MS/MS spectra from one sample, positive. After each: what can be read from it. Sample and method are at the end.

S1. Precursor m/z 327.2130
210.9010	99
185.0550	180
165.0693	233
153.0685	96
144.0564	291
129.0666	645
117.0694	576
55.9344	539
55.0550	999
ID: Small ions: 117.0694 C9H9+, 55.0550 C4H7+. Eluted at 2.0 min.

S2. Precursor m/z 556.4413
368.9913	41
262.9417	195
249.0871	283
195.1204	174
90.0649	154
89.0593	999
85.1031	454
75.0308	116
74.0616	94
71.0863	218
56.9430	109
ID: Likely Octaethylene glycol monododecyl ether, CCCCCCCCCCCCOCCOCCOCCOCCOCCOCCOCCOCCO or a close isomer (C28H58O9, [M+NH4]+). Some main peaks are unassigned, so the spectrum may be mixed. Eluted at 2.0 min.

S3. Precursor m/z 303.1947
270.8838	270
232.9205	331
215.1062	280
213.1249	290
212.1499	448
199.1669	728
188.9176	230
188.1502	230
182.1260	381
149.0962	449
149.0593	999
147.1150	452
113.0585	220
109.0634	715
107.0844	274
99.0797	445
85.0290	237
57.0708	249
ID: Tentative composition C19H27O3+. Some main peaks are unassigned, so the spectrum may be mixed. Eluted at 2.0 min.

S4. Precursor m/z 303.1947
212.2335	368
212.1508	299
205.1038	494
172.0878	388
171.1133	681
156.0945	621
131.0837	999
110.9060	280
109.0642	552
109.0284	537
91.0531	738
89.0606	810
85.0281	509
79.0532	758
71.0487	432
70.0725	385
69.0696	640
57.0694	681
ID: Tentative composition C19H27O3+. Eluted at 2.0 min.

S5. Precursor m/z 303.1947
259.1296	183
242.1100	110
210.9167	378
180.9319	344
172.0868	383
158.0678	321
157.0996	118
154.8886	171
129.0690	364	C10H9+ (loss of C9H18O3)
109.0627	443
103.0541	649	C8H7+
93.0703	356	C7H9+
92.0598	604
91.0552	999	C7H7+
77.0387	658	C6H5+
69.0335	185	C4H5O+
65.0386	427	C5H5+
55.0528	681
ID: The ion is C19H27O3+. A better scan would help confirm this. Estimated probability 0.98. Eluted at 2.0 min.
Chance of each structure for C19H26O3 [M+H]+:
0.17 Allethrin, C=CCC1=C(C)C(OC(=O)C2C(C=C(C)C)C2(C)C)CC1=O
0.06 CC12C=CC(=O)C=C1C(O)CC1C2CCC2(C)C(O)CCC12
0.05 C=CCC1=C(C)C(OC(=O)C2C(C(C)=CC)C2(C)C)CC1=O
0.03 Acetylpanaxydol, C=CC(C#CC#CCC1OC1CCCCCCC)OC(C)=O
0.69 something else

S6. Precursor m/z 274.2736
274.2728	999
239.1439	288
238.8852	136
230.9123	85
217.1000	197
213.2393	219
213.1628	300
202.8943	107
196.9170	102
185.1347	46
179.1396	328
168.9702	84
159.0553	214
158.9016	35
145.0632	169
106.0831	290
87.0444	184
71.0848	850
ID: The ion is C16H36NO2+. Some main peaks are unassigned, so the spectrum may be mixed. Eluted at 2.0 min.

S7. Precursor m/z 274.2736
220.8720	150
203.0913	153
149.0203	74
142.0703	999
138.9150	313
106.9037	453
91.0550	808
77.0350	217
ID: Tentative composition C16H36NO2+. Some main peaks are unassigned, so the spectrum may be mixed. Eluted at 2.0 min.

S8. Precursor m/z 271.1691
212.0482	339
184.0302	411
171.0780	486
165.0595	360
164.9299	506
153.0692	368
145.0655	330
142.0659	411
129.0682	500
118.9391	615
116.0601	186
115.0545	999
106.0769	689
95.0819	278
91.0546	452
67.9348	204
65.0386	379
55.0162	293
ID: C18H23O2+; most likely C18H22O2 as [M+H]+. No structure assigned. Some main peaks are unassigned, so the spectrum may be mixed. Eluted at 2.0 min.

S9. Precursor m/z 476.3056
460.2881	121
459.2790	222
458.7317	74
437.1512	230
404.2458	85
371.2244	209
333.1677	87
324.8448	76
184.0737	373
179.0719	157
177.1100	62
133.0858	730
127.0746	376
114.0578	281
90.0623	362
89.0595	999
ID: Neutral losses: NH3 to 459.2790. Small ions: 89.0595 C4H9O2+. Formula candidates: C24H46NO6S+, score 0.09. Eluted at 2.0 min.

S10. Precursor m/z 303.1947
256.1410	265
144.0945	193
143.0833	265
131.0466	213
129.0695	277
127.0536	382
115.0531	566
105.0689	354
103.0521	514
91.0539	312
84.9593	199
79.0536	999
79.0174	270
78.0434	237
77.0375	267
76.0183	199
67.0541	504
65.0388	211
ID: The ion is C19H27O3+. Eluted at 2.0 min.

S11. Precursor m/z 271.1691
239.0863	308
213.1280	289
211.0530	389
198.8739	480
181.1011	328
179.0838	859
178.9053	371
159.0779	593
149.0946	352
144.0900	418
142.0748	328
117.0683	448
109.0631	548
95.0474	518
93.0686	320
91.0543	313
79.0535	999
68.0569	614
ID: Tentative composition C18H23O2+. Some main peaks are unassigned, so the spectrum may be mixed. Eluted at 2.0 min.

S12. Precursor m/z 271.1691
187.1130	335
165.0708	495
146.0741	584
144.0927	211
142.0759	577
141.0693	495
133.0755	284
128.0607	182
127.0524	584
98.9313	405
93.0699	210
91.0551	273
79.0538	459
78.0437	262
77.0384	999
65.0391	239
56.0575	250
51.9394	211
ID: C18H23O2+; most likely C18H22O2 as [M+H]+. No structure assigned. Some main peaks are unassigned, so the spectrum may be mixed. Eluted at 2.0 min.

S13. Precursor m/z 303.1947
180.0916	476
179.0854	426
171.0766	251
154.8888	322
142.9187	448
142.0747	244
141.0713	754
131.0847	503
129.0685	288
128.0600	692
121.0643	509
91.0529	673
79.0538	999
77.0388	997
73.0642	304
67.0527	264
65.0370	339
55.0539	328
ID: The ion is C19H27O3+. Eluted at 2.0 min.

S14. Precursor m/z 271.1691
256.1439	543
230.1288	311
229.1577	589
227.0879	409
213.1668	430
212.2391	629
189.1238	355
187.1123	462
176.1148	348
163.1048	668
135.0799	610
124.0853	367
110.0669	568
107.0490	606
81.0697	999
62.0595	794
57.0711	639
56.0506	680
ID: Tentative composition C18H23O2+. Some main peaks are unassigned, so the spectrum may be mixed. Eluted at 2.0 min.

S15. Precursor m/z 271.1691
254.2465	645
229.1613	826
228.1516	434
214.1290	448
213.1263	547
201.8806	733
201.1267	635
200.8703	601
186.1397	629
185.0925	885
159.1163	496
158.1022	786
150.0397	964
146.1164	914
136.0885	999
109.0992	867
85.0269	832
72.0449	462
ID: Tentative composition C18H23O2+. Some main peaks are unassigned, so the spectrum may be mixed. Eluted at 2.1 min.

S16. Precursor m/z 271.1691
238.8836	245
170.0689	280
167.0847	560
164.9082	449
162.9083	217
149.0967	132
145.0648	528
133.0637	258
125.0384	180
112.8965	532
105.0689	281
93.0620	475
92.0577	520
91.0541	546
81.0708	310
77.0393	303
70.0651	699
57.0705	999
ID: Small ions: 149.0967 C10H13O+, 105.0689 C8H9+, 91.0541 C7H7+, 77.0393 C6H5+, 70.0651 C4H8N+, 57.0705 C4H9+. Eluted at 2.1 min.

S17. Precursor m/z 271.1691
209.0385	688
181.0941	320
172.0642	136
169.0619	397
165.0710	245
141.0710	985
133.0612	418
127.0550	887	C10H7+ (loss of C8H16O2)
119.0850	245	C9H11+ (loss of C9H12O2)
103.0512	542
95.0849	879	C7H11+ (loss of C11H12O2)
93.0704	506	C7H9+ (loss of C11H14O2)
79.0533	261	C6H7+ (loss of C12H16O2)
77.0376	699	C6H5+ (loss of C12H18O2)
65.0373	746
55.0540	748	C4H7+
55.0168	574	C3H3O+
51.0223	999	C4H3+
ID: Tentative composition C18H23O2+. Estimated probability 0.68. Eluted at 2.1 min.

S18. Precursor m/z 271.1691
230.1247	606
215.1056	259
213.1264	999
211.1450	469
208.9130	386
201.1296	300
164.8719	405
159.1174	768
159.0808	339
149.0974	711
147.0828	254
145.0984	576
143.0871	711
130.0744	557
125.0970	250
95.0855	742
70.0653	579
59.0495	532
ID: Neutral losses: C4H8 to 215.1056. Small ions: 159.1174 C12H15+, 95.0855 C7H11+, 70.0653 C4H8N+, 59.0495 C3H7O+. Eluted at 2.1 min.

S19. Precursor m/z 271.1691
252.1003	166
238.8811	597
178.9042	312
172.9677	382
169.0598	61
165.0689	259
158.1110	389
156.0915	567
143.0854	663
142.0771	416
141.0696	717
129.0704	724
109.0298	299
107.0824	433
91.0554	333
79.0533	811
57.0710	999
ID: Tentative composition C18H23O2+. Eluted at 2.1 min.

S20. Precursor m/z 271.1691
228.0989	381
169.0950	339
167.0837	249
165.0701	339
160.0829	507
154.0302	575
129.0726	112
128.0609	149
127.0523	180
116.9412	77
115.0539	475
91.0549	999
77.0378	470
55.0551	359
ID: C18H23O2+; most likely C18H22O2 as [M+H]+. No structure assigned. Some main peaks are unassigned, so the spectrum may be mixed. Eluted at 2.1 min.

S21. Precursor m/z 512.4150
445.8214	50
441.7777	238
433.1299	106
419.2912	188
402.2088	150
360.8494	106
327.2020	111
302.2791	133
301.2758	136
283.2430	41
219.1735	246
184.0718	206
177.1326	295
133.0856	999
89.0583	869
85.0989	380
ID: C26H58NO8+; most likely C26H54O8 as [M+NH4]+. No structure assigned. Eluted at 2.1 min.

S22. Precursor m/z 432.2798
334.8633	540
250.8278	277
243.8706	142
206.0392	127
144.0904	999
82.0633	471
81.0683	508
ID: Tentative composition C18H42NO10+. A better scan would help confirm this. Some main peaks are unassigned, so the spectrum may be mixed. Eluted at 2.1 min.

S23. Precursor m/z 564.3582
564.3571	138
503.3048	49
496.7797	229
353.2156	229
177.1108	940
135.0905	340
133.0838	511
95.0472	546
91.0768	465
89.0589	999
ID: [M+NH4]+ of C24H50O13, probably dodecaethylene glycol, OCCOCCOCCOCCOCCOCCOCCOCCOCCOCCOCCOCCO. Eluted at 2.1 min.

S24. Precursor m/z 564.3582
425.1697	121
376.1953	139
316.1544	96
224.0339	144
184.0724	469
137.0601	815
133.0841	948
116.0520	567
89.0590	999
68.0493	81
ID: Small ions: 89.0590 C4H9O2+, 68.0493 C4H6N+. Eluted at 2.1 min.

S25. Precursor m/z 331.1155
253.8682	426
202.0921	605
198.1034	517	C14H14O+•
197.0960	480	C14H13O+ (loss of C2H7NaO5)
157.0964	600
155.0839	800
143.0826	376
136.1119	422
132.0877	457
119.0856	392	C9H11+
109.0980	801
107.0840	743
98.9845	999
97.0639	820	C6H9O+
88.0736	958
85.0646	527	C5H9O+
83.0486	771	C5H7O+
69.0682	830
ID: Tentative composition C16H20NaO6+. Estimated probability 0.56. Eluted at 2.1 min.
Chance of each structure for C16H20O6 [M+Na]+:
0.18 diethyl 2-[(2,5-dimethoxyphenyl)methylidene]propanedioate, CCOC(=O)C(=Cc1cc(OC)ccc1OC)C(=O)OCC
0.82 something else

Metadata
Sample origin: Tunicata
Instrument: 6545 Q-TOF LC/MS
Preparation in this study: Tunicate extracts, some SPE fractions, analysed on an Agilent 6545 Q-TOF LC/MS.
Method: Agilent 6545 Q-TOF LC/MS
Material: tunicate
Project: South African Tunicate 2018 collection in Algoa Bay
